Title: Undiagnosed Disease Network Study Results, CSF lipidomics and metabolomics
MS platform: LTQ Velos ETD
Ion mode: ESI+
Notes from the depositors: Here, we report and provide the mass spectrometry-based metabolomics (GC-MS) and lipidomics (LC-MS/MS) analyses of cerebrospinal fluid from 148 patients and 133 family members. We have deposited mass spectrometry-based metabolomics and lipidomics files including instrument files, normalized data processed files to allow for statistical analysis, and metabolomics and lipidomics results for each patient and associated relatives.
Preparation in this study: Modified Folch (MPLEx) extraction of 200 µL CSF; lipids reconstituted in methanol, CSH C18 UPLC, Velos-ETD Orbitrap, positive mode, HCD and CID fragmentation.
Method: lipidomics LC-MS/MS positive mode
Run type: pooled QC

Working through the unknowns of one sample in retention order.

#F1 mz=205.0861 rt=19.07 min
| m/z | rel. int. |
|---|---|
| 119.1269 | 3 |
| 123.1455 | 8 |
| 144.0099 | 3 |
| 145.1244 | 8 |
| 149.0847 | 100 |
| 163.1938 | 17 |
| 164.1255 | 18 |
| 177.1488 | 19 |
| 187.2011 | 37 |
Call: Ion formula probably C12H13O3+. A better scan would help confirm this. Some main peaks are unassigned, so the spectrum may be mixed.

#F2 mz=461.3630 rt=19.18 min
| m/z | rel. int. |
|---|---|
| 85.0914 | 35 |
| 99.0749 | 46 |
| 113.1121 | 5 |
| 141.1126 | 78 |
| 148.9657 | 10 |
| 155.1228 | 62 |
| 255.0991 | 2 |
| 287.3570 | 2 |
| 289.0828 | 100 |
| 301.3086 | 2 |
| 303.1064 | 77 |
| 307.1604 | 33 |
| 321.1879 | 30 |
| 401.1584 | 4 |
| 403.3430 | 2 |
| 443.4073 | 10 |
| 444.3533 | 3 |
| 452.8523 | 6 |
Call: Ion formula probably C29H49O4+. A better scan would help confirm this. Some main peaks are unassigned, so the spectrum may be mixed.

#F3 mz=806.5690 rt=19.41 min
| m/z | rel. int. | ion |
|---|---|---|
| 146.9822 | 42 | C2H5NaO4P+ |
| 184.0739 | 3 |  |
| 491.2551 | 3 |  |
| 601.5208 | 26 | C39H69O4+ |
| 623.5020 | 100 |  |
| 747.4957 | 50 | C41H73NaO8P+ (loss of C3H9N) |
| 806.5694 | 26 | precursor |
Call: Ion formula probably C44H82NNaO8P+. A better scan would help confirm this. Estimated probability 0.73.

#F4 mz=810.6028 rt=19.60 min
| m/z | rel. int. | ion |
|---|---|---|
| 184.0137 | 100 |  |
| 522.3487 | 2 |  |
| 629.7130 | 8 |  |
| 630.5846 | 17 | C41H76NO3+ (loss of C5H9O5P) |
| 632.4877 | 3 |  |
| 647.5857 | 3 |  |
| 648.6279 | 7 | C42H82NO3+ (loss of C4H3O5P) |
| 751.5024 | 5 |  |
| 792.6005 | 31 |  |
| 793.4813 | 14 |  |
| 810.6069 | 10 | precursor |
Call: Ion formula probably C46H85NO8P+. Estimated probability 0.70.

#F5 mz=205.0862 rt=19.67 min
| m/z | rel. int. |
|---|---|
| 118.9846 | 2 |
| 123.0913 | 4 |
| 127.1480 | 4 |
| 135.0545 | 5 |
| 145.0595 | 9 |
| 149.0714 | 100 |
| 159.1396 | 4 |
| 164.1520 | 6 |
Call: Ion formula probably C12H13O3+. A better scan would help confirm this. Some main peaks are unassigned, so the spectrum may be mixed.

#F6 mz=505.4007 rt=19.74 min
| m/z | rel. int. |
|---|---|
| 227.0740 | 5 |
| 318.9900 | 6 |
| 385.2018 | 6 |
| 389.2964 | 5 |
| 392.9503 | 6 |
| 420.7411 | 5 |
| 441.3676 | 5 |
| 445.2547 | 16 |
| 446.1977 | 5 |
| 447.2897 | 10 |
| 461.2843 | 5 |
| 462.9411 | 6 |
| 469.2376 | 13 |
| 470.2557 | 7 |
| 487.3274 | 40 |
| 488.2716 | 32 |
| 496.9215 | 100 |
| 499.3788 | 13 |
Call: Ion formula probably C30H53N2O4+. A better scan would help confirm this. Some main peaks are unassigned, so the spectrum may be mixed.

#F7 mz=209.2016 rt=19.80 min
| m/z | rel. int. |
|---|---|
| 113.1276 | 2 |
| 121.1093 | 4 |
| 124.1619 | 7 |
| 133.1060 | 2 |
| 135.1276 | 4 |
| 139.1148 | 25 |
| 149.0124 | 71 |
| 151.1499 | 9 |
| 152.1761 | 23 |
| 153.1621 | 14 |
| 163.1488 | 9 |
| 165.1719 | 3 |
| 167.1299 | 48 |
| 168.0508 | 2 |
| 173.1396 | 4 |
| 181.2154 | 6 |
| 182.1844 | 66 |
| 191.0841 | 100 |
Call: Composition C13H25N2+; not identified further. A better scan would help confirm this. Some main peaks are unassigned, so the spectrum may be mixed.

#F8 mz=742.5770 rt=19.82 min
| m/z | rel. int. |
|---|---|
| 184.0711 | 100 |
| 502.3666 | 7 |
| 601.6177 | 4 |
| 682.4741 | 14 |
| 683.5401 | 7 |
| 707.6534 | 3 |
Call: Ion formula probably C42H81NO7P+.

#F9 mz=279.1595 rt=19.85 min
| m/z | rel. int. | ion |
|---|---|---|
| 149.0237 | 100 | C8H5O3+ (loss of C8H18O) |
| 279.1562 | 4 |  |
Call: C16H23O4+; most likely C16H22O4 as [M+H]+. No structure assigned. Estimated probability 0.78.
Structure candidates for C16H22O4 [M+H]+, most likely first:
  Dibutyl phthalate, CCCCOC(=O)c1ccccc1C(=O)OCCCC 30%
  Diisobutyl phthalate, CC(C)COC(=O)c1ccccc1C(=O)OCC(C)C 7%
  Octyl hydrogen phthalate, CCCCCCCCOC(=O)c1ccccc1C(=O)O 7%
  not listed 56%

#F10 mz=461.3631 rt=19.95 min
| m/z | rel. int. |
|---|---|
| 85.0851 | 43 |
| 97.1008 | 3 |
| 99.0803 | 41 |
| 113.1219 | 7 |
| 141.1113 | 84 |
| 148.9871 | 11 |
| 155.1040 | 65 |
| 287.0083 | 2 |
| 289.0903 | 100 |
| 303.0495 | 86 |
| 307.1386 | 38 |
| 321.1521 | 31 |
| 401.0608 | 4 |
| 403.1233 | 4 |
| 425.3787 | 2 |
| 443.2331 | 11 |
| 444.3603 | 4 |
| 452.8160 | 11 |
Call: Composition C29H49O4+; not identified further. A better scan would help confirm this. Some main peaks are unassigned, so the spectrum may be mixed.

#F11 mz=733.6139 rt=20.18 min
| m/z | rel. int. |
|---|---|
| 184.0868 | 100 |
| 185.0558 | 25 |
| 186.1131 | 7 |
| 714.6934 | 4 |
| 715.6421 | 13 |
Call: Ion formula probably C42H86O7P+. A better scan would help confirm this. Estimated probability 0.70.

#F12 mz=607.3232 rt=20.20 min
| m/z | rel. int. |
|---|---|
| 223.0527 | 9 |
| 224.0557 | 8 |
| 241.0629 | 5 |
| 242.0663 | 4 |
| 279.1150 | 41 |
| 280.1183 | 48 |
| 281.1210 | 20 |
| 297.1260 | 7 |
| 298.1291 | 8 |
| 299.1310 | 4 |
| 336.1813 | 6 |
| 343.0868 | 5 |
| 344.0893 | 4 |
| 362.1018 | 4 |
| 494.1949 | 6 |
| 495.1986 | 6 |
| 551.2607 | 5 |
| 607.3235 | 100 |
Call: Ion formula probably C33H51O6P2+. The selected precursor is its M+2 isotope peak.

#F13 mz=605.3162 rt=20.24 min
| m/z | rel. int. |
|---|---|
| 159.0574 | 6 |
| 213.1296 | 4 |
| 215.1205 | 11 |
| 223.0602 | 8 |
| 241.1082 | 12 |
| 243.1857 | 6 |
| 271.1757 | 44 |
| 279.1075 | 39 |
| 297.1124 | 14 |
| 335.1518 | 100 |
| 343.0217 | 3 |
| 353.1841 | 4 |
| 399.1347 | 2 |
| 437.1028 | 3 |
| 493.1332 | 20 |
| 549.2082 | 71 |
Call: Composition C33H51O6P2+; not identified further. A better scan would help confirm this.

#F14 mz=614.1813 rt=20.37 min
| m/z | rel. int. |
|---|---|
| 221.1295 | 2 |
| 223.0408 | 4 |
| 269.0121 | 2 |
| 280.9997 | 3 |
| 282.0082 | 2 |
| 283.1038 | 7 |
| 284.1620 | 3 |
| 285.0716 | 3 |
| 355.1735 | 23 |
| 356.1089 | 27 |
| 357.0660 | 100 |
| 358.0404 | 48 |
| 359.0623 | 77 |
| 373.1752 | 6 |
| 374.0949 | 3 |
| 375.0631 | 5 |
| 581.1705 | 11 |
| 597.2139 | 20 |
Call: Ranked ion formulas (unconfirmed): C29H32N3O10S+ (score 0.11, explains 88%).

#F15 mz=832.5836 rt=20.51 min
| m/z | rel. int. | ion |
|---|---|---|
| 146.9823 | 44 | C2H5NaO4P+ |
| 341.3061 | 9 | C21H41O3+ |
| 489.2394 | 5 | C25H39NaO6P+ |
| 627.5373 | 16 | C41H71O4+ |
| 649.5183 | 100 |  |
| 773.5120 | 12 | C43H75NaO8P+ (loss of C3H9N) |
| 832.5872 | 3 | precursor |
Call: Tentatively the lipid PC 38:4 (C46H84NO8P, [M+Na]+). Estimated probability 0.50.

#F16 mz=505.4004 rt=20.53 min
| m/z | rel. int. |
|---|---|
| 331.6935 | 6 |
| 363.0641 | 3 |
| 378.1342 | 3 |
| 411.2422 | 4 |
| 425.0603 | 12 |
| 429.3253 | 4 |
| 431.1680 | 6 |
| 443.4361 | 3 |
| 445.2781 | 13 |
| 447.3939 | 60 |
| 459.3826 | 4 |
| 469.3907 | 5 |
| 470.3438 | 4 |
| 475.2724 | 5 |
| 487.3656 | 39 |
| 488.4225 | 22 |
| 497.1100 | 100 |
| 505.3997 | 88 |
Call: Ion formula probably C30H53N2O4+. A better scan would help confirm this.

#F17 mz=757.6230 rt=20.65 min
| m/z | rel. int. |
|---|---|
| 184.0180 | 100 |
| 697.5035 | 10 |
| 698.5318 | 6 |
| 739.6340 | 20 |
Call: Ion formula probably C43H86N2O6P+.

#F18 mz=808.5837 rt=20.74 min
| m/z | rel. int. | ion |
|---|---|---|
| 146.9822 | 94 | C2H5NaO4P+ |
| 465.2390 | 6 | C23H39NaO6P+ |
| 603.5369 | 51 | C39H71O4+ |
| 625.5187 | 100 |  |
| 749.5117 | 25 | C41H75NaO8P+ (loss of C3H9N) |
| 808.5850 | 9 | precursor |
Call: Ion formula probably C44H84NNaO8P+. Likely class: Glycerophospholipids. Estimated probability 0.64.

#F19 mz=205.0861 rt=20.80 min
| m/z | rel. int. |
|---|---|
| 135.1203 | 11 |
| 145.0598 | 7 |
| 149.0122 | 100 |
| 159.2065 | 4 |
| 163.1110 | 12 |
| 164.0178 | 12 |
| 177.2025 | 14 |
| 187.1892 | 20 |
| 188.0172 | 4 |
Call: Ion formula probably C12H13O3+. A better scan would help confirm this. Some main peaks are unassigned, so the spectrum may be mixed.

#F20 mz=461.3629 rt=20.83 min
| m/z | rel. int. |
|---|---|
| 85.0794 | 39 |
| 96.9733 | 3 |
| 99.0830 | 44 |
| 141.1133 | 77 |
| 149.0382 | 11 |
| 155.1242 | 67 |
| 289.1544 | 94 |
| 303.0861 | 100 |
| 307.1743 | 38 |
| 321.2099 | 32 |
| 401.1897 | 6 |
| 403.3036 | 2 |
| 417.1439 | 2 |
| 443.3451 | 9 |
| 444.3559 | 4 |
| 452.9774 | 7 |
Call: Composition C29H49O4+; not identified further. A better scan would help confirm this. Some main peaks are unassigned, so the spectrum may be mixed.

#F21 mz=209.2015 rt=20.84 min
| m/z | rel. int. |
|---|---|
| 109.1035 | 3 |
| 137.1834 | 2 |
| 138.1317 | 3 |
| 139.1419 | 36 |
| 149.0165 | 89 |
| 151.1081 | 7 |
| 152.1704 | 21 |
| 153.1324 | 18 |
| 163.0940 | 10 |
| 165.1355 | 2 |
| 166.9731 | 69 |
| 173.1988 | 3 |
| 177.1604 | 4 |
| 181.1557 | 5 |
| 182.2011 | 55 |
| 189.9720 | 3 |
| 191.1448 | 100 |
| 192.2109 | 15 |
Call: Composition C13H25N2+; not identified further. A better scan would help confirm this. Some main peaks are unassigned, so the spectrum may be mixed.

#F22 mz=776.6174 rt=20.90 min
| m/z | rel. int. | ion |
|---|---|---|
| 184.0543 | 21 |  |
| 185.1067 | 5 |  |
| 237.1870 | 4 |  |
| 387.3185 | 4 |  |
| 390.2411 | 18 | C19H37NO5P+ |
| 504.3403 | 2 |  |
| 522.3933 | 100 | C27H57NO6P+ |
| 591.4921 | 3 |  |
| 652.6041 | 7 |  |
| 691.4365 | 2 |  |
| 716.7823 | 2 |  |
| 744.6667 | 56 |  |
| 758.6531 | 7 |  |
| 759.6411 | 9 |  |
Call: C43H87NO8P+; most likely C43H86NO8P as [M+H]+. No structure assigned. Likely class: Glycerophospholipids. A better scan would help confirm this. Estimated probability 0.93.

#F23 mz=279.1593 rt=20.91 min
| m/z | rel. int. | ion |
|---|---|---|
| 149.0237 | 100 | C8H5O3+ (loss of C8H18O) |
| 279.1571 | 5 | precursor |
Call: Tentatively Dibutyl phthalate, CCCCOC(=O)c1ccccc1C(=O)OCCCC or a related isomer (C16H22O4, [M+H]+). Estimated probability 0.52.
Structure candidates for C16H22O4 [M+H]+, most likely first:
  Dibutyl phthalate, CCCCOC(=O)c1ccccc1C(=O)OCCCC 52%
  Diisobutyl phthalate, CC(C)COC(=O)c1ccccc1C(=O)OCC(C)C 5%
  Octyl hydrogen phthalate, CCCCCCCCOC(=O)c1ccccc1C(=O)O 5%
  not listed 38%

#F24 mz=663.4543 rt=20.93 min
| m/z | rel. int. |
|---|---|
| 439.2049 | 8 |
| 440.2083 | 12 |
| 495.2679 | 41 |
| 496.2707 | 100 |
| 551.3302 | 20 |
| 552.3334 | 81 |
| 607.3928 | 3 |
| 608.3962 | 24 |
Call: Likely Tris(2,4-di-tert-butylphenyl)phosphate, CC(C)(C)c1ccc(OP(=O)(Oc2ccc(C(C)(C)C)cc2C(C)(C)C)Oc2ccc(C(C)(C)C)cc2C(C)(C)C)c(C(C)(C)C)c1 (C42H63O4P, [M+H]+).

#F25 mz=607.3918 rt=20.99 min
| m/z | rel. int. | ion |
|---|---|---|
| 383.1422 | 3 |  |
| 439.2049 | 25 | C26H32O4P+ (loss of C12H24) |
| 495.2674 | 100 | C30H40O4P+ (loss of C8H16) |
| 551.3300 | 27 | C34H48O4P+ (loss of C4H8) |
| 607.3932 | 2 | precursor |
Call: C38H56O4P+; most likely C38H55O4P as [M+H]+. No structure assigned. Likely class: Organic phosphoric acids and derivatives. Estimated probability 0.88.
Structure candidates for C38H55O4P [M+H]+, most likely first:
  CC(C)(C)c1ccc(OP(=O)(Oc2ccc(C(C)(C)C)cc2C(C)(C)C)Oc2ccc(C(C)(C)C)cc2C(C)(C)C)cc1 (in silico) 16%
  (2-tert-butylphenyl) bis(2,4-ditert-butylphenyl) phosphate, CC(C)(C)c1ccc(OP(=O)(Oc2ccccc2C(C)(C)C)Oc2ccc(C(C)(C)C)cc2C(C)(C)C)c(C(C)(C)C)c1 4%
  not listed 80%
